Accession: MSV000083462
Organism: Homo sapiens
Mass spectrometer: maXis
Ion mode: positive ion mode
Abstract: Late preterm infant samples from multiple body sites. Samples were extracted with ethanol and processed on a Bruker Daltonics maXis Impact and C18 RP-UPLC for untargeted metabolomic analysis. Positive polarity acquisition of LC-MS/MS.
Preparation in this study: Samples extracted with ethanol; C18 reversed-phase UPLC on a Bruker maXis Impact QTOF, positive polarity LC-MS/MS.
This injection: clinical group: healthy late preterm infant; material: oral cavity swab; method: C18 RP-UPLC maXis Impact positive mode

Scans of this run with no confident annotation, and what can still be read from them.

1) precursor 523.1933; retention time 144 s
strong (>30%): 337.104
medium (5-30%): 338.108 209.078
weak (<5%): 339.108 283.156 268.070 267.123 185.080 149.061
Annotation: Candidate ion formulas, none certain: C24H31N2O11+ (score 0.13, explains 97%).

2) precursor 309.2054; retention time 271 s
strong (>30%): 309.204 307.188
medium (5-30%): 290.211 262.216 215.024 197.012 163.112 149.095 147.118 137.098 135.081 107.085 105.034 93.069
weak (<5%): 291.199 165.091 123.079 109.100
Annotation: Ion formula probably C18H29O4+. This spectrum alone may not be enough to confirm it.

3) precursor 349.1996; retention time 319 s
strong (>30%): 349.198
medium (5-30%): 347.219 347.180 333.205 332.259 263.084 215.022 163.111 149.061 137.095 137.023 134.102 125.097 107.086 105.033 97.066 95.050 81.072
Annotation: Fragments with one fitting formula: 125.097 C8H13O+, 107.086 C8H11+, 95.050 C6H7O+.

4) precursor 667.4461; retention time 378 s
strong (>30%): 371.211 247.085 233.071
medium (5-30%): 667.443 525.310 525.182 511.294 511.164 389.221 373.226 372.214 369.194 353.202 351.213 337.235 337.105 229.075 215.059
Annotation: Candidate ion formulas, none certain: C34H69O8P2+ (score 0.60, explains 91%). Top candidate: [M+H]+ of C34H68O8P2. Assuming C34H69O8P2+: assigned ions: 525.310 C25H51O7P2+, 511.294 C24H49O7P2+, 389.221 C16H39O6P2+, 373.226 C16H39O5P2+, 371.211 C16H37O5P2+, 369.194 C16H35O5P2+, 337.235 C20H33O4+, 247.085 C7H21O5P2+, 233.071 C6H19O5P2+, 229.075 C7H19O4P2+, 215.059 C6H17O4P2+.

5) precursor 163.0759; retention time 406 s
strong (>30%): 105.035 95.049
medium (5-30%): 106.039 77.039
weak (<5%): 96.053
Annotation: Ion formula probably C10H11O2+. A better scan would help confirm this. Some main peaks are unassigned, so the spectrum may be mixed.

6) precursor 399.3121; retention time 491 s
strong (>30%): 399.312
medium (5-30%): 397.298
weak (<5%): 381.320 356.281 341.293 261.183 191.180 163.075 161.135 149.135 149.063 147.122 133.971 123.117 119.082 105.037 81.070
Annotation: Fragments with one fitting formula: 123.117 C9H15+, 81.070 C6H9+.

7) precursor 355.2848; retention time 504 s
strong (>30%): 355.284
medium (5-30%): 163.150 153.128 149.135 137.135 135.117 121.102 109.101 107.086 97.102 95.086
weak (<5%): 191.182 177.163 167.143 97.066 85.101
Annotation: Likely formula C21H38O4 ([M+H]+, ion C21H39O4+). Estimated probability 0.70.
Peaks:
  m/z 85.101 C6H13+
  m/z 95.086 C7H11+
  m/z 97.066 C6H9O+
  m/z 97.102 C7H13+
  m/z 107.086 C8H11+
  m/z 109.101 C8H13+
  m/z 121.102 C9H13+
  m/z 135.117 C10H15+
  m/z 153.128 C10H17O+
  m/z 163.150 C12H19+
  m/z 167.143 C11H19O+
  m/z 177.163 C13H21+
  m/z 355.284 C21H39O4+ (precursor)
Possible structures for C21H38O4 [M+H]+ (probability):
  1,4-dioxacyclotricosane-5,23-dione, O=C1CCCCCCCCCCCCCCCCCC(=O)OCCO1: 0.25
  1,6-dioxacyclotricosane-7,23-dione, O=C1CCCCCCCCCCCCCCCC(=O)OCCCCO1: 0.08
  not listed: 0.67

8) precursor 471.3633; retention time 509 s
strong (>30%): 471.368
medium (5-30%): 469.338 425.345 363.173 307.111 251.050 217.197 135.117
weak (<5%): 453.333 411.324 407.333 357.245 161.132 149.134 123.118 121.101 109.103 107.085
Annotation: Fragments with one fitting formula: 149.134 C11H17+, 135.117 C10H15+, 123.118 C9H15+, 121.101 C9H13+, 109.103 C8H13+.

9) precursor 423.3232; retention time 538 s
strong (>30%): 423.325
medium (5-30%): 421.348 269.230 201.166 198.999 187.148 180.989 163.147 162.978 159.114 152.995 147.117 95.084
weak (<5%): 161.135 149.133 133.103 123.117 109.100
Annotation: The ion is C27H44NaO2+. Another ion of the same compound would help confirm this.

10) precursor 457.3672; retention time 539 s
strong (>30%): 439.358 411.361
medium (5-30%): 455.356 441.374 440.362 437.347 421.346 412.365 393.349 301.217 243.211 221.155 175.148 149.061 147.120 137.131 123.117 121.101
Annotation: The ion is C30H49O3+. A better scan would help confirm this. Estimated probability 0.96.
Peaks:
  m/z 121.101 C9H13+
  m/z 123.117 C9H15+
  m/z 137.131 C10H17+
  m/z 149.061 C9H9O2+
  m/z 175.148 C13H19+
  m/z 221.155 C14H21O2+
  m/z 243.211 C18H27+
  m/z 301.217 C20H29O2+
  m/z 393.349 C29H45+ (CH2O2 + H2O lost)
  m/z 411.361 C29H47O+ (CH2O2 lost)
  m/z 421.346 C30H45O+ (2 H2O lost)
  m/z 439.358 C30H47O2+ (H2O lost)

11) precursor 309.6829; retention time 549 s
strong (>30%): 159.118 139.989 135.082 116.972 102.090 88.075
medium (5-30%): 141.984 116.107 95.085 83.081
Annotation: Fragments with one fitting formula: 88.075 C4H10NO+.

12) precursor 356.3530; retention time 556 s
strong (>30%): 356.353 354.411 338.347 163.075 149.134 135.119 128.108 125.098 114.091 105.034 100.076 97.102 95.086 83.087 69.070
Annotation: The ion is C22H46NO2+.

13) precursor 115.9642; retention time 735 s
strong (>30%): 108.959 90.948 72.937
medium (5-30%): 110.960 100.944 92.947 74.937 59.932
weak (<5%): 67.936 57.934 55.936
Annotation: Reads as inorganic or metal-containing ion. Estimated probability 0.80.
